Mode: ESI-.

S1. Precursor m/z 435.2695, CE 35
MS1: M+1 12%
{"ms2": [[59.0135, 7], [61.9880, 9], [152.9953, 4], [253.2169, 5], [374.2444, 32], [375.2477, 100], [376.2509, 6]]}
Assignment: Ion formula probably C23H36N3O5-. What was isolated is the M+1 isotope of that ion. Eluted at 1.2 min.

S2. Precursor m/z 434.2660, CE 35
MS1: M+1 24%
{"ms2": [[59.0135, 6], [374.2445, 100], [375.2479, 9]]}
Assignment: Ion C23H36N3O5-, likely [M+CH3COO]- of C21H33N3O3; structure open. Class: Benzene and substituted derivatives. Estimated probability 0.78. Eluted at 1.3 min.
Peaks: 59.0135 C2H3O2-; 374.2445 C21H32N3O3-
Structure candidates for C21H33N3O3 [M+CH3COO]-, most likely first: CC(C)(C)C(=O)Nc1cc(NC(=O)C(C)(C)C)cc(NC(=O)C(C)(C)C)c1, p=0.31; N-[3,5-bis(3-methylbutanoylamino)phenyl]-3-methylbutanamide, CC(C)CC(=O)Nc1cc(NC(=O)CC(C)C)cc(NC(=O)CC(C)C)c1, p=0.04; not listed, p=0.65

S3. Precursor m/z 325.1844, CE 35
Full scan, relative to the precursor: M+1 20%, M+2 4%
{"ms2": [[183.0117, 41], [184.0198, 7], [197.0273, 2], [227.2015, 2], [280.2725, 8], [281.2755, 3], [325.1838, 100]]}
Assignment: [M-H]- of C18H30O3S; a weak lead is 4-dodecan-6-ylbenzenesulfonic acid, CCCCCCC(CCCCC)c1ccc(S(=O)(=O)O)cc1 or something close to it. Class: Benzene and substituted derivatives. Estimated probability 0.51. Eluted at 1.0 min.
Peaks: 183.0117 C8H7O3S-; 184.0198 C8H8O3S-•; 197.0273 C9H9O3S-; 227.2015 C14H27O2-; 325.1838 precursor
Structure candidates for C18H30O3S [M-H]-, most likely first: 4-dodecan-3-ylbenzenesulfonic acid, CCCCCCCCCC(CC)c1ccc(S(=O)(=O)O)cc1, p=0.30; 4-dodecan-2-ylbenzenesulfonic acid, CCCCCCCCCCC(C)c1ccc(S(=O)(=O)O)cc1, p=0.09; 4-dodecan-6-ylbenzenesulfonic acid, CCCCCCC(CCCCC)c1ccc(S(=O)(=O)O)cc1, p=0.03; 4-(4,6,8-trimethylnonan-3-yl)benzenesulfonic acid, CCC(c1ccc(S(=O)(=O)O)cc1)C(C)CC(C)CC(C)C, p=0.03; not listed, p=0.55

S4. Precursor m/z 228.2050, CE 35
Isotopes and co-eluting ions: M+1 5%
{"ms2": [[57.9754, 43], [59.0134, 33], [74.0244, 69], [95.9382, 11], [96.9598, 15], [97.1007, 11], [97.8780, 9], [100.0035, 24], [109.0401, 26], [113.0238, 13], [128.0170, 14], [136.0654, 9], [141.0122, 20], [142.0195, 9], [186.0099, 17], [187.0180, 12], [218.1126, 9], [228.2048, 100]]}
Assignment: Ion formula C14H27O2-; adduct and structure open. What was isolated is the M+1 isotope of that ion. Eluted at 1.3 min.

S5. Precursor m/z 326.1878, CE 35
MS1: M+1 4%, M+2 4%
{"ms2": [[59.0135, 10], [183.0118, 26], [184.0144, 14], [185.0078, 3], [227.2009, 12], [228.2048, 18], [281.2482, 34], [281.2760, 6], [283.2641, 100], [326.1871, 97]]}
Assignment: Ion formula C18H29O3S-; adduct and structure open. What was isolated is the M+1 isotope of that ion. Eluted at 1.0 min.

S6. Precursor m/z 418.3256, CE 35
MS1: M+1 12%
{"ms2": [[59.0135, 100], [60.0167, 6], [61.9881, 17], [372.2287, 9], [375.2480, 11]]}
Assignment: Ion formula C23H45O6-; adduct and structure open. What was isolated is the M+1 isotope of that ion. Estimated probability 0.96. Eluted at 1.2 min.

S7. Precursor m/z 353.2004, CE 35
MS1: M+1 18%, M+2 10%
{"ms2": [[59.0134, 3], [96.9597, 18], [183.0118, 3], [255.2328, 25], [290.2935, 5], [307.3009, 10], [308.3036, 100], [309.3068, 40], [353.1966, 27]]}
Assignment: Ion formula C16H33O6S-; adduct and structure open. Another ion of the same compound would help confirm this. Much of the strong signal is not assigned to this ion. Eluted at 1.0 min.

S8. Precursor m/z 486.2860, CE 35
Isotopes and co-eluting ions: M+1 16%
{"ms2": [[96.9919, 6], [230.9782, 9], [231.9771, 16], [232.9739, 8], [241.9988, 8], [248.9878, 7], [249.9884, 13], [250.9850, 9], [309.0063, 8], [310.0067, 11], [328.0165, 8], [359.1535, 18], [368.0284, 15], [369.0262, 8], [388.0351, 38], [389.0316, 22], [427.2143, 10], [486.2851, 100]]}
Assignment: Ion formula probably C29H42O4P-. What was isolated is the M+1 isotope of that ion. Eluted at 1.0 min.

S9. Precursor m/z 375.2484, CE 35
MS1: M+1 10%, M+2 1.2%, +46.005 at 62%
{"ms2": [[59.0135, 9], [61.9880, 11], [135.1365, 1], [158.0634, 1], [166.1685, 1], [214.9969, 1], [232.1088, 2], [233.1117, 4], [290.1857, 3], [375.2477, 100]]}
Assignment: Ion formula probably C21H32N3O3-. What was isolated is the M+1 isotope of that ion. Estimated probability 0.79. Eluted at 1.2 min.

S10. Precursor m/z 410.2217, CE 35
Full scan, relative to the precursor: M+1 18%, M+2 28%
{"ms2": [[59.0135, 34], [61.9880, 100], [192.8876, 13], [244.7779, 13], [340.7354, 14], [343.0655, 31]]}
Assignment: Ion formula probably C21H33ClN3O3-. Another ion of the same compound would help confirm this. Estimated probability 0.79. Eluted at 1.2 min.
Peaks: 59.0135 C2H3O2-

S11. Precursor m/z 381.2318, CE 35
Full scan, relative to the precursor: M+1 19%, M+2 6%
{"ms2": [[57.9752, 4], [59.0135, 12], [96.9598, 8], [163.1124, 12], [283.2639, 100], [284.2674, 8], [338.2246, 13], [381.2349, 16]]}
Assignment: [M-H]- of C18H38O6S; a weak lead is 2-(2-tetradecoxyethoxy)ethyl hydrogen sulfate, CCCCCCCCCCCCCCOCCOCCOS(=O)(=O)O or something close to it. Class: Organic sulfuric acids and derivatives. This scan alone may not settle the call. Estimated probability 0.54. Eluted at 1.0 min.
Peaks: 59.0135 C2H3O2-; 96.9598 HO4S-; 163.1124 C11H15O-; 283.2639 C18H35O2-; 381.2349 precursor
Structure candidates for C18H38O6S [M-H]-, most likely first: 2-(2-tetradecoxyethoxy)ethyl hydrogen sulfate, CCCCCCCCCCCCCCOCCOCCOS(=O)(=O)O, p=0.54; not listed, p=0.46

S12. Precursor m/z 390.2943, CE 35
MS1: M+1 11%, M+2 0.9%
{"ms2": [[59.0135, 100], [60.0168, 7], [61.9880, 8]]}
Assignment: Ion formula C21H41O6-; adduct and structure open. What was isolated is the M+1 isotope of that ion. Estimated probability 0.96. Eluted at 1.2 min.

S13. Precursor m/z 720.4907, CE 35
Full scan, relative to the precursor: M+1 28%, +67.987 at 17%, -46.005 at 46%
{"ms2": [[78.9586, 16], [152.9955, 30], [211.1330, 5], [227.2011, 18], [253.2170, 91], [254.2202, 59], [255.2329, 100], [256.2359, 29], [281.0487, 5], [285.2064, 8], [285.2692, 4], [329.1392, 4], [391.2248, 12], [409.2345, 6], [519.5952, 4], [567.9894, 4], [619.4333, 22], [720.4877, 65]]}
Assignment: Ion formula C38H72O10P-; adduct and structure open. Class: Glycerophospholipids. What was isolated is the M+1 isotope of that ion. Estimated probability 0.98. Eluted at 1.3 min.

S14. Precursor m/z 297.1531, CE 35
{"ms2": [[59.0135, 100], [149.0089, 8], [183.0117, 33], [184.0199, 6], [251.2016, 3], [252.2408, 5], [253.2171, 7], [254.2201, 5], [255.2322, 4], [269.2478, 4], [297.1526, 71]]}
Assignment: Ion C16H25O3S-, likely [M-H]- of C16H26O3S; structure open. Class: Benzene and substituted derivatives. This scan alone may not settle the call. Estimated probability 0.93. The spectrum may be mixed. Eluted at 1.0 min.
Peaks: 59.0135 C2H3O2-; 183.0117 C8H7O3S-; 297.1526 precursor
Structure candidates for C16H26O3S [M-H]-, most likely first: 4-decan-3-ylbenzenesulfonic acid, CCCCCCCC(CC)c1ccc(S(=O)(=O)O)cc1, p=0.17; 4-decan-2-ylbenzenesulfonic acid, CCCCCCCCC(C)c1ccc(S(=O)(=O)O)cc1, p=0.06; 4-decylbenzenesulfonic acid, CCCCCCCCCCc1ccc(S(=O)(=O)O)cc1, p=0.04; 4-decan-5-ylbenzenesulfonic acid, CCCCCC(CCCC)c1ccc(S(=O)(=O)O)cc1, p=0.04; C10-LAS, CCCCCCC(CCC)c1ccc(S(=O)(=O)O)cc1, p=0.03; not listed, p=0.66

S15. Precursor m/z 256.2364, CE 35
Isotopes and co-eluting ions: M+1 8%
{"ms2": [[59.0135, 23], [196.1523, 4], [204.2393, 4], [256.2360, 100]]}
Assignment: Ion C16H31O2-, likely [M-H]- of C16H32O2; structure open. What was isolated is the M+1 isotope of that ion. Estimated probability 0.72. Eluted at 1.3 min.

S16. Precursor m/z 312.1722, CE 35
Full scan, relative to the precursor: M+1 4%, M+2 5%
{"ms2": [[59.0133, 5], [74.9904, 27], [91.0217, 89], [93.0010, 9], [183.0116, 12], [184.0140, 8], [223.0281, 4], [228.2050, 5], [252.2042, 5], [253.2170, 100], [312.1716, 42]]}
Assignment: Ion C17H27O3S-, likely [M-H]- of C17H28O3S; structure open. Class: Benzene and substituted derivatives. What was isolated is the M+1 isotope of that ion. Estimated probability 0.93. Eluted at 1.0 min.

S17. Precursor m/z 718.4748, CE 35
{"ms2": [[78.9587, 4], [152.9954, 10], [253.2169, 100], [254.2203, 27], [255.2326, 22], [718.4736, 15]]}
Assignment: Ion formula probably C38H70O10P-. Eluted at 1.1 min.

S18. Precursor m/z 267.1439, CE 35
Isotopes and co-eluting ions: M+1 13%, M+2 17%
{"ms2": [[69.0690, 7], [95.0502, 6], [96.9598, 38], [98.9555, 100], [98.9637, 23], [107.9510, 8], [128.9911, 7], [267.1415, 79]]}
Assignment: Likely inorganic or metal-containing ion. Estimated probability 0.80. Eluted at 1.0 min.

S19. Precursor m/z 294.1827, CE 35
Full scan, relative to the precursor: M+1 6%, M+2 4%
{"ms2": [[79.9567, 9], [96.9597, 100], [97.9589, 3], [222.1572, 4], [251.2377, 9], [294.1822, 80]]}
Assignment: Ion C14H29O4S-, likely [M-H]- of C14H30O4S; structure open. What was isolated is the M+1 isotope of that ion. Estimated probability 0.90. Eluted at 1.0 min.

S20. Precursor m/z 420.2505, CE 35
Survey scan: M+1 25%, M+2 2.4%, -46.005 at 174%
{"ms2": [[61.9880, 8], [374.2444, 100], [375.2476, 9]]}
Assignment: Ion formula probably C22H34N3O5-. Estimated probability 0.66. Eluted at 1.2 min.
Peaks: 374.2444 C21H32N3O3-

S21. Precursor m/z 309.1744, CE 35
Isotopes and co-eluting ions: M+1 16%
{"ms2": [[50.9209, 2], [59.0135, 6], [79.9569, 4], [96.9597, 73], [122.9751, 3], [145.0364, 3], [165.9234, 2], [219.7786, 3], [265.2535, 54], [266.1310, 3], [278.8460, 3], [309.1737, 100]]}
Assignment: Likely C12-ae1s (tentative), CCCCCCCCCCCCOCCOS(=O)(=O)O or a close isomer (C14H30O5S, [M-H]-). Class: Organic sulfuric acids and derivatives. This scan alone may not settle the call. Estimated probability 0.76. Eluted at 1.0 min.
Peaks: 59.0135 C2H3O2-; 96.9597 HO4S-; 122.9751 C2H3O4S-; 309.1737 precursor
Structure candidates for C14H30O5S [M-H]-, most likely first: C12-ae1s (tentative), CCCCCCCCCCCCOCCOS(=O)(=O)O, p=0.76; not listed, p=0.24

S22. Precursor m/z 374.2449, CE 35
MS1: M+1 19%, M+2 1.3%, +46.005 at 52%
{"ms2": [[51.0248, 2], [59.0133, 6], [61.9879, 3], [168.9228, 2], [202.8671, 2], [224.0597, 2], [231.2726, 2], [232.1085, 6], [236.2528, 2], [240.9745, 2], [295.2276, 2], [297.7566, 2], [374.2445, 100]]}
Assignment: Ion formula probably C21H32N3O3-. This scan alone may not settle the call. Estimated probability 0.79. Eluted at 1.3 min.
Peaks: 51.0248 C4H3-; 59.0133 C2H3O2-; 232.1085 C12H14N3O2-; 374.2445 precursor

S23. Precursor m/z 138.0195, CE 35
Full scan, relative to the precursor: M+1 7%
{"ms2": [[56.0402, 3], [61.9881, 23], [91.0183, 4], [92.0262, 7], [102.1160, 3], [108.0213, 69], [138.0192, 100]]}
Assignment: Ion formula C6H4NO3-; adduct and structure open. Eluted at 1.2 min.

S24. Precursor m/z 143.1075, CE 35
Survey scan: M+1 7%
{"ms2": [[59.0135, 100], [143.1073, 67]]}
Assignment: Ion formula probably C8H15O2-. Estimated probability 0.89. Eluted at 1.3 min.
Peaks: 59.0135 C2H3O2-; 143.1073 precursor

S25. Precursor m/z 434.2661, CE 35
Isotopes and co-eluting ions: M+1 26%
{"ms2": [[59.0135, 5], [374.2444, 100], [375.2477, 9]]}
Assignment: Ion C23H36N3O5-, likely [M+CH3COO]- of C21H33N3O3; structure open. Class: Benzene and substituted derivatives. Estimated probability 0.78. Eluted at 1.2 min.
Peaks: 59.0135 C2H3O2-; 374.2444 C21H32N3O3-
Structure candidates for C21H33N3O3 [M+CH3COO]-, most likely first: CC(C)(C)C(=O)Nc1cc(NC(=O)C(C)(C)C)cc(NC(=O)C(C)(C)C)c1, p=0.31; N-[3,5-bis(3-methylbutanoylamino)phenyl]-3-methylbutanamide, CC(C)CC(=O)Nc1cc(NC(=O)CC(C)C)cc(NC(=O)CC(C)C)c1, p=0.04; not listed, p=0.65

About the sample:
Organism or sample type: Vibrio cholerae
Instrument: Thermo Fusion Orbitrap
Study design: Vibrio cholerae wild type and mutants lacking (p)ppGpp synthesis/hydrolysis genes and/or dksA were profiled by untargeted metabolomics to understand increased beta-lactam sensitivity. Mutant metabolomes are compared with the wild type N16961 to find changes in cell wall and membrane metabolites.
Sample: method: hilic neg; material: bacterial cells; strain: N16961 background; sample source: Bacterial origin; factor: mutanat
Project: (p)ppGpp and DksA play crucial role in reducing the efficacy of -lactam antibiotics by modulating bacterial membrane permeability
